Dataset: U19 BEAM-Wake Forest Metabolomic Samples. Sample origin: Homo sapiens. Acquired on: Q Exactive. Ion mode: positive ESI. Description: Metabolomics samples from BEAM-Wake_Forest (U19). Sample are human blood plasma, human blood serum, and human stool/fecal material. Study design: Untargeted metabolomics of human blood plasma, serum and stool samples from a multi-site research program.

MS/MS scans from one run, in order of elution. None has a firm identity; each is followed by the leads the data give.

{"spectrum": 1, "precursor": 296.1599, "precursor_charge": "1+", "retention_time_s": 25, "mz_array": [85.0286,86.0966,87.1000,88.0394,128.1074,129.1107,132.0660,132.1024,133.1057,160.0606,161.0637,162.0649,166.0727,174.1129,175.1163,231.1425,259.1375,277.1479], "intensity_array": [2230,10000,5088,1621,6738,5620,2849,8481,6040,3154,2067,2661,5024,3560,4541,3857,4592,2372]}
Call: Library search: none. No confident formula. Low-mass fragments fit 174.1129 C8H16NO3+, 160.0606 C6H10NO4+, 132.1024 C6H14NO2+, 132.0660 C5H10NO3+, 128.1074 C7H14NO+, 88.0394 C3H6NO2+, 86.0966 C5H12N+, 85.0286 C4H5O2+. Possible markers: 86.0966 (leucine or isoleucine immonium).

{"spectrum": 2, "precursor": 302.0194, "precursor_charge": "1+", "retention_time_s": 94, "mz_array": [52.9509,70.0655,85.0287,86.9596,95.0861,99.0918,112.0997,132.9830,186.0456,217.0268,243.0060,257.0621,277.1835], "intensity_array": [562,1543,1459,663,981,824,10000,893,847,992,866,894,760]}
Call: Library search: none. No confident formula. Low-mass fragments fit 99.0918 C5H11N2+, 95.0861 C7H11+, 85.0287 C4H5O2+, 70.0655 C4H8N+. Possible markers: 70.0655 (proline immonium).

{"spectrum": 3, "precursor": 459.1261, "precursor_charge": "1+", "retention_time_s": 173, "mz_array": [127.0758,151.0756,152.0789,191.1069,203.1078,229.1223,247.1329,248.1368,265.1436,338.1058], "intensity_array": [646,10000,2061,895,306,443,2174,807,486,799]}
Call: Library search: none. Candidate ion formulas, none certain: C19H27N2O7S2+ 0.22. Low-mass fragments fit 151.0756 C9H11O2+, 127.0758 C7H11O2+.

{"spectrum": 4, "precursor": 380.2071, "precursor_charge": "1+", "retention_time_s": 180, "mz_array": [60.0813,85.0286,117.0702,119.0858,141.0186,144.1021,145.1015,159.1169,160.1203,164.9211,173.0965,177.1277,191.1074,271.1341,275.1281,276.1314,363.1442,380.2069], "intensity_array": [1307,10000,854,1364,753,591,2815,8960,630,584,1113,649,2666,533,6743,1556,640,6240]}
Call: Ion formula probably C20H30NO6+. Estimated probability 0.75.
Assigned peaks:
60.0813 = C3H10N+
85.0286 = C4H5O2+
117.0702 = C9H9+
119.0858 = C9H11+
141.0186 = C6H5O4+
144.1021 = C7H14NO2+
145.1015 = C11H13+
159.1169 = C12H15+
173.0965 = C12H13O+
177.1277 = C12H17O+
191.1074 = C12H15O2+
271.1341 = C17H19O3+
275.1281 = C16H19O4+
380.2069 = precursor

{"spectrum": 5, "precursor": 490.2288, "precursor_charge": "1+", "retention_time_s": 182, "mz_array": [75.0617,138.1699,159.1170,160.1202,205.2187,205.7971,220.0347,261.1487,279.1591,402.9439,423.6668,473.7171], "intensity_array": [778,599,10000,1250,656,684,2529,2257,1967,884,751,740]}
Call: Ion formula probably C22H36NO11+. This ion alone may not settle the call. Estimated probability 0.55.
Assigned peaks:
159.1170 = C12H15+
261.1487 = C16H21O3+
279.1591 = C16H23O4+

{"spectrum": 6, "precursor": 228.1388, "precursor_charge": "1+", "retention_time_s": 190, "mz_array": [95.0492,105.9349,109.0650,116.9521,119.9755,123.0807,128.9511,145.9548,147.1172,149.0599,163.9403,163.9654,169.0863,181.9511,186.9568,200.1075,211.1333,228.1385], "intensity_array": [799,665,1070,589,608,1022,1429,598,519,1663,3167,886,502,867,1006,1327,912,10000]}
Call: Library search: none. No confident formula. Mass differences fit C2H4 to 200.1075. Low-mass fragments fit 147.1172 C11H15+, 123.0807 C8H11O+, 109.0650 C7H9O+, 95.0492 C6H7O+.

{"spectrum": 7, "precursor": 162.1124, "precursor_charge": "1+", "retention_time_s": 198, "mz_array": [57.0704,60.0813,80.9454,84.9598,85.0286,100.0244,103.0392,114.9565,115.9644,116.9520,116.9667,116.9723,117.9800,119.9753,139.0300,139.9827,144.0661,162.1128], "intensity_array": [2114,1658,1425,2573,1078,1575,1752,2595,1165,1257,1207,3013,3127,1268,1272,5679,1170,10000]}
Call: Ion formula probably C7H16NO3+. Some main peaks are unassigned, so the spectrum may be mixed.

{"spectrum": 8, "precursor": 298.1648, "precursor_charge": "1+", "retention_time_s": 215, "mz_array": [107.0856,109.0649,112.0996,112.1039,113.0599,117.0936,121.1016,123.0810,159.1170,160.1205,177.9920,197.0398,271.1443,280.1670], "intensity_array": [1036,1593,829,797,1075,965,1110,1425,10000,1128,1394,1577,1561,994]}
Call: Ion formula probably C15H24NO5+. Estimated probability 0.69.
Assigned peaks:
107.0856 = C8H11+
109.0649 = C7H9O+
113.0599 = C6H9O2+
121.1016 = C9H13+
123.0810 = C8H11O+
159.1170 = C12H15+
